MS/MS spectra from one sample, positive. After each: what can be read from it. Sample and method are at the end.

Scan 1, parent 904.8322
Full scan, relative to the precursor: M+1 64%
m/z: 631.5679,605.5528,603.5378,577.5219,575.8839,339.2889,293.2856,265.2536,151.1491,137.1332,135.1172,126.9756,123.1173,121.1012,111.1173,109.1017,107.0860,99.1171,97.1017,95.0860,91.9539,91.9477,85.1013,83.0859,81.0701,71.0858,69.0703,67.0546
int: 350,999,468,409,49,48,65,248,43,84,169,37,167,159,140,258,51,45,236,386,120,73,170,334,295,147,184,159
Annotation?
Tentative composition C57H108NO6+. Retention time: 1291 s. Energy setting: 27.5.

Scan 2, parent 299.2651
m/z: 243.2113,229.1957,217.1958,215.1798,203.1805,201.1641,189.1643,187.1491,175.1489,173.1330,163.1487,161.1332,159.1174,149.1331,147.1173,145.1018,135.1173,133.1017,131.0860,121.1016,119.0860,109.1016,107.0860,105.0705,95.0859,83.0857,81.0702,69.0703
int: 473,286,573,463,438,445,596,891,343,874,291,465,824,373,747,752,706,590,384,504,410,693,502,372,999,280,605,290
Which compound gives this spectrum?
Small ions: 95.0859 C7H11+, 83.0857 C6H11+, 81.0702 C6H9+, 69.0703 C5H9+. The spectrum may be mixed. Retention time: 1295 s. Energy setting: 27.5.

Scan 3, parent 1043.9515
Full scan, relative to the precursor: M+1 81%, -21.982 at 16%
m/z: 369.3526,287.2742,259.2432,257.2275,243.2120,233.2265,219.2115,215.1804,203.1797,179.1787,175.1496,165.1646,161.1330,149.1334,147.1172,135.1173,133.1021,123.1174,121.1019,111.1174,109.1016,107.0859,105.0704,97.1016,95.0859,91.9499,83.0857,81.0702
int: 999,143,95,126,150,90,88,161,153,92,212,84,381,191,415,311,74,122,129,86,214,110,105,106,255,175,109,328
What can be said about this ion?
Small ions: 165.1646 C12H21+, 161.1330 C12H17+, 149.1334 C11H17+, 135.1173 C10H15+, 133.1021 C10H13+, 123.1174 C9H15+, 121.1019 C9H13+, 111.1174 C8H15+, 109.1016 C8H13+, 107.0859 C8H11+, 105.0704 C8H9+, 97.1016 C7H13+, 95.0859 C7H11+, 83.0857 C6H11+, 81.0702 C6H9+. Retention time: 1305 s. Energy setting: 27.5.

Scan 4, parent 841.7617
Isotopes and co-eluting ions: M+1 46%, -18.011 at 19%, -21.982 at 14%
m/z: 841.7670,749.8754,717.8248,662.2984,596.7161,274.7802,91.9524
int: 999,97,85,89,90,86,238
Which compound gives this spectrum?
Tentative composition C53H102NaO5+. This ion alone may not settle the call. Retention time: 1306 s. Energy setting: 27.5.

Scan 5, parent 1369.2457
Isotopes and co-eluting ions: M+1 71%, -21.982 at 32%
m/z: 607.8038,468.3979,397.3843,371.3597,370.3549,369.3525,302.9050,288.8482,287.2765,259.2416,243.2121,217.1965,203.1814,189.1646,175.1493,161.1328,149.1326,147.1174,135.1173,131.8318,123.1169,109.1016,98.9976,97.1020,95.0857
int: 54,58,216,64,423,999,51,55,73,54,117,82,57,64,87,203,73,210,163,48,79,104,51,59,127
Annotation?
Small ions: 147.1174 C11H15+, 135.1173 C10H15+, 109.1016 C8H13+, 97.1020 C7H13+. Retention time: 1308 s. Energy setting: 27.5.

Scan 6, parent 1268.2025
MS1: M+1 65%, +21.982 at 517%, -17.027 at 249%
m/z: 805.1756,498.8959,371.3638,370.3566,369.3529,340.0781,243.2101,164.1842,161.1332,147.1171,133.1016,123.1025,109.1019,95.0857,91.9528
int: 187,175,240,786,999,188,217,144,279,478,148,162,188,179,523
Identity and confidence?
Small ions: 161.1332 C12H17+, 109.1019 C8H13+. Retention time: 1308 s. Energy setting: 27.5.

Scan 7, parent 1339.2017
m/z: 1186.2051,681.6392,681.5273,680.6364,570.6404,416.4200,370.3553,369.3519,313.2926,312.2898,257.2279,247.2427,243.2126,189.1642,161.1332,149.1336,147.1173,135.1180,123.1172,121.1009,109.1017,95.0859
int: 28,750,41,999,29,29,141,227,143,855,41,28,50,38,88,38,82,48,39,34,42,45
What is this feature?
Small ions: 161.1332 C12H17+, 147.1173 C11H15+. The spectrum may be mixed. Retention time: 1309 s. Energy setting: 27.5.

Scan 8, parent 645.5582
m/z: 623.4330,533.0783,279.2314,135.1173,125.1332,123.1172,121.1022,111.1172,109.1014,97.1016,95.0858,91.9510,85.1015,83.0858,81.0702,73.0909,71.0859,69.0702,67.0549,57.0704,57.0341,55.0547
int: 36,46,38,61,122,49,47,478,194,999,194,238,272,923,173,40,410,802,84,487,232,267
annotation: -,-,-,C10H15+,C9H17+,C9H15+,C9H13+,C8H15+,C8H13+,C7H13+,C7H11+,-,C6H13+,C6H11+,C6H9+,-,C5H11+,C5H9+,C5H7+,C4H9+,C3H5O+,C4H7+
Which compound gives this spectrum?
Probably CE 16:1, C43H74O2, as [M+Na]+. This ion alone may not settle the call. Confidence 0.86. The spectrum may be mixed. Retention time: 1309 s. Energy setting: 27.5.

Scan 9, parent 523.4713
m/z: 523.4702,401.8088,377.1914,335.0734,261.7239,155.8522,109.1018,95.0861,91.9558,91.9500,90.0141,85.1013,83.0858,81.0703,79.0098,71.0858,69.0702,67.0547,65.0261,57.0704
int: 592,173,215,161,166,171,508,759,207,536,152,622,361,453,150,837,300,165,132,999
annotation: precursor,-,-,-,-,-,C8H13+,C7H11+,-,-,-,C6H13+,C6H11+,C6H9+,-,C5H11+,C5H9+,C5H7+,-,C4H9+
Best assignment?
C33H63O4+; most likely C33H64O5 as [M+H-H2O]+. No structure assigned. Confidence 0.89. Retention time: 1312 s. Energy setting: 27.5.

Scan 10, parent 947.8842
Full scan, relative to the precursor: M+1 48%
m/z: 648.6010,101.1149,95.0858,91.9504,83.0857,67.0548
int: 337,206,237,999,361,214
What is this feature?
Ion formula C60H116NO6+; adduct and structure open. What was isolated is the M+1 isotope of that ion. Retention time: 1312 s. Energy setting: 27.5.

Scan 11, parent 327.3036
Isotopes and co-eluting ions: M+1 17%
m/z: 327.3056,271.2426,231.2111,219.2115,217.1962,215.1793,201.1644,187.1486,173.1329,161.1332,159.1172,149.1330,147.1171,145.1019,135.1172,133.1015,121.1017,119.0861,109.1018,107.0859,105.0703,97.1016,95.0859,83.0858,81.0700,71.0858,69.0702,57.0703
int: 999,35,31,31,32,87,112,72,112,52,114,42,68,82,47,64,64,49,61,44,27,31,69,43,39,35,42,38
annotation: precursor,C20H31+ (loss of C4H8),C17H27+ (loss of C7H12),C16H27+,C16H25+,C16H23+,C15H21+,C14H19+,C13H17+,C12H17+,C12H15+,C11H17+,C11H15+,C11H13+,C10H15+,C10H13+,C9H13+,C9H11+,C8H13+,C8H11+,C8H9+,C7H13+,C7H11+,C6H11+,C6H9+,C5H11+,C5H9+,C4H9+
Identity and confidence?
Tentative composition C24H39+. Confidence 0.74. Retention time: 1317 s. Energy setting: 27.5.

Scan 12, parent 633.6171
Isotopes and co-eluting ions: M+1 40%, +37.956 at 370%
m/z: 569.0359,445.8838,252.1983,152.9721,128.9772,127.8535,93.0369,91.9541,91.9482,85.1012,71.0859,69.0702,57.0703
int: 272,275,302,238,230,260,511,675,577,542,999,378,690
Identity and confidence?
Small ions: 85.1012 C6H13+, 71.0859 C5H11+, 69.0702 C5H9+, 57.0703 C4H9+. Retention time: 1340 s. Energy setting: 27.5.

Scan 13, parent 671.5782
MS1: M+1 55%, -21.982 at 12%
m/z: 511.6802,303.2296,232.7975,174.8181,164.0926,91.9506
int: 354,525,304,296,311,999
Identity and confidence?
Reads as inorganic or metal-containing ion. Confidence 0.65. Retention time: 1396 s. Energy setting: 27.5.

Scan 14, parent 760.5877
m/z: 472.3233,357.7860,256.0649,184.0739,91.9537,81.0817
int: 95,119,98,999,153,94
annotation: C25H47NO5P+,-,-,C5H15NO4P+,-,-
Identity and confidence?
C42H83NO8P+; most likely C42H82NO8P as [M+H]+. No structure assigned. Confidence 0.80. The spectrum may be mixed. Retention time: 1424 s. Energy setting: 27.5.

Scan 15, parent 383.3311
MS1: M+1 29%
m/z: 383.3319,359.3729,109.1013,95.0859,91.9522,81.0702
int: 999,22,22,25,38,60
annotation: precursor,-,C8H13+,C7H11+,-,C6H9+
Annotation?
Tentative composition C27H43O+. Confidence 0.88. Retention time: 1635 s. Energy setting: 27.5.
Ranked candidates: 3,5-cholestadien-7-one, CC(C)CCCC(C)C1CCC2C3C(=O)C=C4C=CCCC4(C)C3CCC12C as [M+H]+: 35%; CC(C)CCCC(C)C1CCC2C3C(C=O)=C4C=CCCC4(C)C3CCC12C as [M+H]+: 13%; 7-Oxocholesterol, CC(C)CCCC(C)C1CCC2C3C(=O)C=C4CC(O)CCC4(C)C3CCC12C as [M+H-H2O]+: 8%; other: 44%

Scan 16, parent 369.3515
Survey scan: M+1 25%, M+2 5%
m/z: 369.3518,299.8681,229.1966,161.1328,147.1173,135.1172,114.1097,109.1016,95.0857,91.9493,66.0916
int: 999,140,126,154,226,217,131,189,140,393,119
annotation: precursor,-,C17H25+,C12H17+,C11H15+,C10H15+,-,C8H13+,C7H11+,-,-
Annotation?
Ion formula C27H45+; adduct and structure open. A better scan would help confirm this. Confidence 0.92. Retention time: 1801 s. Energy setting: 27.5.

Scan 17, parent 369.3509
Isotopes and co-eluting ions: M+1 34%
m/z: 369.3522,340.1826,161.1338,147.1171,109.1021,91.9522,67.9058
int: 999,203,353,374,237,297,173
annotation: precursor,-,C12H17+,C11H15+,C8H13+,-,-
Best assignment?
Tentative composition C27H45+. This spectrum alone may not be enough to confirm it. Confidence 0.63. Retention time: 2202 s. Energy setting: 27.5.

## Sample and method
Organism or sample type: Mus musculus
Mass spectrometer: Thermo Q Exactive Orbitrap
Study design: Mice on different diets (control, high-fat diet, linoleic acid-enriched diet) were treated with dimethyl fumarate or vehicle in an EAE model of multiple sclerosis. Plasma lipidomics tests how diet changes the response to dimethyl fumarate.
Treatment: dimethyl fumarate
Medium: linoleic acid-enriched diet
Material: blood plasma
Run details: diet: LA; sample source: Plasma
Dataset: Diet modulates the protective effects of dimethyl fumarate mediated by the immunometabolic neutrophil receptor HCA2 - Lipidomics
